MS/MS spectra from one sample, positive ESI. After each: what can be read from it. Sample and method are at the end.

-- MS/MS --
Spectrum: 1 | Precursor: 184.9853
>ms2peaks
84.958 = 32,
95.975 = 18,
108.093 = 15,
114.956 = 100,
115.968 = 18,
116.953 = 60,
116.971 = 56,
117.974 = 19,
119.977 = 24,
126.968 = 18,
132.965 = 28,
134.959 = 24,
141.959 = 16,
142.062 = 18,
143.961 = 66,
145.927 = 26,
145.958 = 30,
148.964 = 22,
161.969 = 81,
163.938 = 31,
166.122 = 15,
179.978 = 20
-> Reads as inorganic or metal-containing ion. It comes off at 8.1 min.

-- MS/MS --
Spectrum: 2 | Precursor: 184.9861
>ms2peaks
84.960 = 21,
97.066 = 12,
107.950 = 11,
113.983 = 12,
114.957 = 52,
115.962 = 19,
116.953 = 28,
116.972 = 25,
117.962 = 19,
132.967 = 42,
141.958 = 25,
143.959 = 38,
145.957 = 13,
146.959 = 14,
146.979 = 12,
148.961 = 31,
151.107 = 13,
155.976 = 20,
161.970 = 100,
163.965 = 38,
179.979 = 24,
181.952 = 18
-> Reads as inorganic or metal-containing ion. It comes off at 8.8 min.

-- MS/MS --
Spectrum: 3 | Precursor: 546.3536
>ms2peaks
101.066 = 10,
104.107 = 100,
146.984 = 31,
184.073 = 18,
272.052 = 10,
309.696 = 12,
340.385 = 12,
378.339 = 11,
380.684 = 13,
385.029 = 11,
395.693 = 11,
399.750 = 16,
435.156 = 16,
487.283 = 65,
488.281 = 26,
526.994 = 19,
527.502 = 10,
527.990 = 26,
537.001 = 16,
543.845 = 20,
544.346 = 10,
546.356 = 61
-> Likely the lipid LPC 18:0 (C26H54NO7P, [M+Na]+). It comes off at 8.7 min.

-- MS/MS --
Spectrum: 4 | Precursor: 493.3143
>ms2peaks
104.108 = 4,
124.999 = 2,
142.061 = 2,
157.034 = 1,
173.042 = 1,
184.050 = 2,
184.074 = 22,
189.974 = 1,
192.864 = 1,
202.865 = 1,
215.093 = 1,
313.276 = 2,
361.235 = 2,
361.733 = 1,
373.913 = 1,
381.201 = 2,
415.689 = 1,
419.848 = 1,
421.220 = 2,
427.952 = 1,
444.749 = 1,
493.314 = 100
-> No formula scored well. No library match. It comes off at 8.1 min.

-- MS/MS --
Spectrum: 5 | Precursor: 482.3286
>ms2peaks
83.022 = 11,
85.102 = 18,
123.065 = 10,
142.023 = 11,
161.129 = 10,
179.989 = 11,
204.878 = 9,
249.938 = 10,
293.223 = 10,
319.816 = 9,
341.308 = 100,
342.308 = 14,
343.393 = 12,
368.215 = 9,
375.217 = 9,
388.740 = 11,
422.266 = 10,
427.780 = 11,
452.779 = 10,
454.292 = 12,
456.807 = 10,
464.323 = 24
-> Precursor loses C2H8NO4P to 341.308. No formula scored well. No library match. It comes off at 8.5 min.

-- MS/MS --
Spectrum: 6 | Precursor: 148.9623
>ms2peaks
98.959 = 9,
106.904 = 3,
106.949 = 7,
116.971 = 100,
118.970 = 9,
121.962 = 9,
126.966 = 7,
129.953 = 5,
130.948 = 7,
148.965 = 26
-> Reads as inorganic or metal-containing ion. It comes off at 8.6 min.

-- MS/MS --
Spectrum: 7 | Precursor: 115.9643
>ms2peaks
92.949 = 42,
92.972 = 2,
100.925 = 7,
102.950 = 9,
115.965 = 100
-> Reads as inorganic or metal-containing ion. It comes off at 8.6 min.

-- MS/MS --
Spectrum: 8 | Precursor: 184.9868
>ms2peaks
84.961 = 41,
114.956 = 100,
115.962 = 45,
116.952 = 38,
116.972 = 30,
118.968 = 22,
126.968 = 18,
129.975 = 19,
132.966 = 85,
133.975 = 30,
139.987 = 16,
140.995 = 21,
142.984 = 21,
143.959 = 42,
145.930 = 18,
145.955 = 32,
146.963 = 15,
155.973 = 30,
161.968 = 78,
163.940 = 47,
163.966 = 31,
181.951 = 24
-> Reads as inorganic or metal-containing ion. It comes off at 8.7 min.

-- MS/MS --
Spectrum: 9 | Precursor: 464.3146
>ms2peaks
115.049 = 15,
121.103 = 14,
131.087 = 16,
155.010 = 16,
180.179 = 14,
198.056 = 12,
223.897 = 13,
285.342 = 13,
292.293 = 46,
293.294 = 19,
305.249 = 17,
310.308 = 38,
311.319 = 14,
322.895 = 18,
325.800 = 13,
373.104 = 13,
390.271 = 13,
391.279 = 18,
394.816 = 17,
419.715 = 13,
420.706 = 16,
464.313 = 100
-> Composition C23H47NO6P+; not identified further. A better scan would help confirm this. It comes off at 8.2 min.

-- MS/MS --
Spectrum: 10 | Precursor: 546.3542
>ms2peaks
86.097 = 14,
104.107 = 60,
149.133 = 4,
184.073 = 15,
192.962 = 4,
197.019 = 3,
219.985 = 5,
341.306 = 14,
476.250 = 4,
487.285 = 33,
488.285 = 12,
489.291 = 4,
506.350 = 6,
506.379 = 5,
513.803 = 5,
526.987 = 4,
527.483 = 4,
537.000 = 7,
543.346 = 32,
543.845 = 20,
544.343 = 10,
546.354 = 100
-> Tentatively the lipid LPC 18:0 (C26H54NO7P, [M+Na]+). It comes off at 8.7 min.
Fragment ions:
86.097 C5H12N+
104.107 C5H14NO+
197.019 C3H11NaO6P+
341.306 C21H41O3+
546.354 precursor

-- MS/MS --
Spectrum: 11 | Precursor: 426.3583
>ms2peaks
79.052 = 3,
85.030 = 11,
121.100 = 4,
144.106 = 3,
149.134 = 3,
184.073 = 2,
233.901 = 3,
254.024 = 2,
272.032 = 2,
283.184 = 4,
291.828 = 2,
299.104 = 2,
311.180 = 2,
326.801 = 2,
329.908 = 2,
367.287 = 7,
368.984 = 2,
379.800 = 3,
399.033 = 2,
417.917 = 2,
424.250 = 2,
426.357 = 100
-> Ion formula probably C25H48NO4+. A better scan would help confirm this. It comes off at 8.4 min.

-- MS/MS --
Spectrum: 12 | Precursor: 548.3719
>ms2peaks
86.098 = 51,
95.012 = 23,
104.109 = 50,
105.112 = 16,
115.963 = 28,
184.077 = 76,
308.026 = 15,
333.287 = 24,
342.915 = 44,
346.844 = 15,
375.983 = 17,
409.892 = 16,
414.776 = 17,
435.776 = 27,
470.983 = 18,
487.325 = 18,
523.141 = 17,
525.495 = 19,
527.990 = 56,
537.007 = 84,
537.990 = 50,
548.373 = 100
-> Ion formula probably C28H55NO7P+. Much of the strong signal is not assigned to this ion. It comes off at 8.3 min.

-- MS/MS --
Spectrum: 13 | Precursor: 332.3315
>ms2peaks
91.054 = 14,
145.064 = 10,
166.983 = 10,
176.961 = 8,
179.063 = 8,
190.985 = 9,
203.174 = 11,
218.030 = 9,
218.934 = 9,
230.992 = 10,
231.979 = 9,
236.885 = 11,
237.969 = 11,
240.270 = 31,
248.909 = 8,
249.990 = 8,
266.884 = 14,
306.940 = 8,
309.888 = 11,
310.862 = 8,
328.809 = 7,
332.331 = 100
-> Ion formula probably C23H42N+. It comes off at 8.4 min.

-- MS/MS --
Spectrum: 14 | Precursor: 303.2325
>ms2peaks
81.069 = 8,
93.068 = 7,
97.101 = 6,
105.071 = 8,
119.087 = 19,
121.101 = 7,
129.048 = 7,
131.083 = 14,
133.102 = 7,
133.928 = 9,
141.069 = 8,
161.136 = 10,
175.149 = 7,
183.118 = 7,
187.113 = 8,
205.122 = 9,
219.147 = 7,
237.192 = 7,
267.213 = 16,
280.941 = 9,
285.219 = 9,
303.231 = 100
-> Composition C20H31O2+; not identified further. It comes off at 8.3 min.

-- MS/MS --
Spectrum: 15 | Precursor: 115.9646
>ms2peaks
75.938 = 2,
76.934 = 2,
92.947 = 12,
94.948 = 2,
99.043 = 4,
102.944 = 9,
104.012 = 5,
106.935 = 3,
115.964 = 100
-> Reads as inorganic or metal-containing ion. It comes off at 8.5 min.

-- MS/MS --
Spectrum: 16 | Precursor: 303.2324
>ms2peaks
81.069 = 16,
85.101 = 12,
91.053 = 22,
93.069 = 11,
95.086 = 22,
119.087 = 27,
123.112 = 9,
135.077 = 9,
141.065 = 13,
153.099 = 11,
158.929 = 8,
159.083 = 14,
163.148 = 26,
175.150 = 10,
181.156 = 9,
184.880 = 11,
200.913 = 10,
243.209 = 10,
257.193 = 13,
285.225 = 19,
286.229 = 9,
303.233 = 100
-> Composition C20H31O2+; not identified further. It comes off at 8.3 min.

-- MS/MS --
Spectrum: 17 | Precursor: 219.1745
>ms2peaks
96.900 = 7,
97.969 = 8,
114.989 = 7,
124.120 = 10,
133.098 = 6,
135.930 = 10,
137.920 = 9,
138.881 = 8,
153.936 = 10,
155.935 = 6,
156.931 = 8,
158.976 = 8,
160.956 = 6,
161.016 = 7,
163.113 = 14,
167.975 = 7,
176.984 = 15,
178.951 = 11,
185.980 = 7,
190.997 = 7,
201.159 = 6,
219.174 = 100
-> Ion formula probably C15H23O+. A better scan would help confirm this. It comes off at 8.1 min.

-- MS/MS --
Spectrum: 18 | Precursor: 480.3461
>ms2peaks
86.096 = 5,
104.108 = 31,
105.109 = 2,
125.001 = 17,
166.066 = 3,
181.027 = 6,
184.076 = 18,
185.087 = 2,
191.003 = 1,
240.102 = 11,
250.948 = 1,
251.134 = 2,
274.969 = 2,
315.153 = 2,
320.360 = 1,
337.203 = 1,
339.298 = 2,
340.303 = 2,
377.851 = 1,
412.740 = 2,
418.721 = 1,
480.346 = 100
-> Composition C24H51NO6P+; not identified further. A better scan would help confirm this. It comes off at 8.1 min.

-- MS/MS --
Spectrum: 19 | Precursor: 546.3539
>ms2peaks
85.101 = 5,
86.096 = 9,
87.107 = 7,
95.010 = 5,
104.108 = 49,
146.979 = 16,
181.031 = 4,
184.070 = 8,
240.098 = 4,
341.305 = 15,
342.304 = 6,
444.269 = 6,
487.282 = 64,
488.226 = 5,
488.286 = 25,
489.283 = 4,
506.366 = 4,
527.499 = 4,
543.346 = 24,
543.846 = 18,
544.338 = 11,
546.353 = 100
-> Tentatively the lipid LPC 18:0 (C26H54NO7P, [M+Na]+). It comes off at 8.7 min.
Fragment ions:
85.101 C6H13+
86.096 C5H12N+
95.010 C3H4NaO2+
104.108 C5H14NO+
341.305 C21H41O3+
487.282 C23H45NaO7P+ loss of C3H9N
546.353 precursor

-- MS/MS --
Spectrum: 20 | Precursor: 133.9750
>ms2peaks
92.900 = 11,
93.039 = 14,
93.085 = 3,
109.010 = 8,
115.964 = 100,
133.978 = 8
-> Reads as inorganic or metal-containing ion. It comes off at 8.2 min.

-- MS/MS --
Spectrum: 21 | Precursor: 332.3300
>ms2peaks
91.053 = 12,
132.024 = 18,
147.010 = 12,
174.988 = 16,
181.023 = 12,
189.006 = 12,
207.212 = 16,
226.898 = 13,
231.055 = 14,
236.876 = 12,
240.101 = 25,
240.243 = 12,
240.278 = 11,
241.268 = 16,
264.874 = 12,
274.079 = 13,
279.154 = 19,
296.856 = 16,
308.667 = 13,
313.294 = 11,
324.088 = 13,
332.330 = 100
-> Ion formula probably C23H42N+. A better scan would help confirm this. Much of the strong signal is not assigned to this ion. It comes off at 8.5 min.

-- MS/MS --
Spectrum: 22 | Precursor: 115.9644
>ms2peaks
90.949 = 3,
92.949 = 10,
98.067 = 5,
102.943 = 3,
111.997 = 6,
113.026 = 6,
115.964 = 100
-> Reads as inorganic or metal-containing ion. A better scan would help confirm this. It comes off at 8.5 min.

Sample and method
Source: Homo sapiens
Acquired on: maXis 4G
Preparation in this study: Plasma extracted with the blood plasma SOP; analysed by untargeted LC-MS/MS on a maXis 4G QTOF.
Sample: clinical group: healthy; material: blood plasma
Project: Nobel twin study blood plasma
Keywords: blood, serum, twins, NAFLD, Cirrhosis
